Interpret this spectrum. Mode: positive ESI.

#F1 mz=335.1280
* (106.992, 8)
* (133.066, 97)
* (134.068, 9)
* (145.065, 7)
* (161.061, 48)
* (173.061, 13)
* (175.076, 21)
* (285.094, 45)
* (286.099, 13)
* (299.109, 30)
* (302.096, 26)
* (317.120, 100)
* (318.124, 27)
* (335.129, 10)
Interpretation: Losses from the precursor: 2 H2O to 299.109. Assigned ions: 317.120 C21H17O3+, 161.061 C10H9O2+, 133.066 C9H9O+. C21H19O4+; most likely C21H18O4 as [M+H]+. No structure assigned. Confidence 0.79. Observed at 341 s.

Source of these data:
Source given for the study: Fungi
Acquired on: Xevo G2-S QTof
Preparation in this study: Solid culture extracted with ethyl acetate, C18 solid phase extraction, reverse phase C18 LC, Xevo G2-S QTof, ESI positive.
Run details: material: fungal culture extract; method: Xevo G2-S QTof, C18 reverse phase, ESI positive; medium: solid medium; extract: ethyl acetate
Dataset: Fungi from Brazilian Amazon -.
Tags: Brazilian amazon
Accession: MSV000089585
